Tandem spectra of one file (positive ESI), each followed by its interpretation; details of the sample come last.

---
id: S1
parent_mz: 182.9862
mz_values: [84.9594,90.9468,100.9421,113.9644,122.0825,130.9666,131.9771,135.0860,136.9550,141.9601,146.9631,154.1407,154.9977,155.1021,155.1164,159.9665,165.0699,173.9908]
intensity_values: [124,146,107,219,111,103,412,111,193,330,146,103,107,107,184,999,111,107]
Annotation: Reads as inorganic or metal-containing ion. This scan alone may not settle the call. Estimated probability 0.78. Retention 2.1 min.

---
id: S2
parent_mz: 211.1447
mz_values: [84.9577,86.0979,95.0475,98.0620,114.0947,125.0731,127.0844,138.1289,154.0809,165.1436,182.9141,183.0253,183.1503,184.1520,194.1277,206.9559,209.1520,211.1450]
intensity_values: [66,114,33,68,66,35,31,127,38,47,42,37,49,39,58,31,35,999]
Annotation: [M+H]+ of C11H18N2O2; a weak lead is Cyclo(proline-leucine), CC(C)CC1NC(=O)C2CCCN2C1=O or something close to it. Retention 1.4 min.

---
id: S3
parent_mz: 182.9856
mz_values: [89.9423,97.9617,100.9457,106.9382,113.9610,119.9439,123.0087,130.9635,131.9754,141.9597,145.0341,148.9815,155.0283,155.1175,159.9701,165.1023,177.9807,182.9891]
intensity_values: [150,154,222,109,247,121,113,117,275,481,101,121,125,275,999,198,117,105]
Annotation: Reads as inorganic or metal-containing ion. This scan alone may not settle the call. Estimated probability 0.78. Retention 1.6 min.

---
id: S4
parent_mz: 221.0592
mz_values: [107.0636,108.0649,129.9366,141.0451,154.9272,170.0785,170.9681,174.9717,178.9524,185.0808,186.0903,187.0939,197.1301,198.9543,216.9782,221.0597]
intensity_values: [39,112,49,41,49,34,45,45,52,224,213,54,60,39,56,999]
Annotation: Tentative composition C10H10ClN4+. Retention 1.0 min.

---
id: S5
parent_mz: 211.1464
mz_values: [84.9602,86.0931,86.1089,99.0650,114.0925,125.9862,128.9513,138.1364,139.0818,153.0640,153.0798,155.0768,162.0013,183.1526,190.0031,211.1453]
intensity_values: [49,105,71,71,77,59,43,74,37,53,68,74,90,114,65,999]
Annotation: Tentative composition C11H19N2O2+. This scan alone may not settle the call. Retention 0.5 min.

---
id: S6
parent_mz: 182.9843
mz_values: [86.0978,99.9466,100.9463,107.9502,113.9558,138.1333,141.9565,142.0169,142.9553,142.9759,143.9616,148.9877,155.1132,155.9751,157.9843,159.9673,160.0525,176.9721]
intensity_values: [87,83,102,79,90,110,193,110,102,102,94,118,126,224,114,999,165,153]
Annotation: Reads as inorganic or metal-containing ion. This scan alone may not settle the call. Estimated probability 0.78. Retention 2.6 min.

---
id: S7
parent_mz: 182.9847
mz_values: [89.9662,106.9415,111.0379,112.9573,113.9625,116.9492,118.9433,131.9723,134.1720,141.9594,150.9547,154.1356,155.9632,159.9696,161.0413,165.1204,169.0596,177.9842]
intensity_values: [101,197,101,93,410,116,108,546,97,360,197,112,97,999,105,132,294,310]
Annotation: Reads as inorganic or metal-containing ion. This scan alone may not settle the call. Estimated probability 0.78. Retention 1.0 min.

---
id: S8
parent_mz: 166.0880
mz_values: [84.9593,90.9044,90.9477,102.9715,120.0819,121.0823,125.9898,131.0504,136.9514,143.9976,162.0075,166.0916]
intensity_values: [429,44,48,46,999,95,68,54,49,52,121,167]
annotation: [null,null,null,null,"C8H10N+ phenylalanine immonium",null,null,"C9H7O+ loss of H2O + NH3",null,null,null,null]
Annotation: [M+H]+ of C9H11NO2, probably Phenylalanine, NC(Cc1ccccc1)C(=O)O. This scan alone may not settle the call. Estimated probability 0.86. Retention 0.5 min.
Structure candidates for C9H11NO2 [M+H]+, most likely first: Phenylalanine, NC(Cc1ccccc1)C(=O)O 0.86; something else 0.14

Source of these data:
MS platform: maXis 4G
Run type: blank
Dataset: AMG Bloom Attack
Keywords: bacteria, cultures, bloom
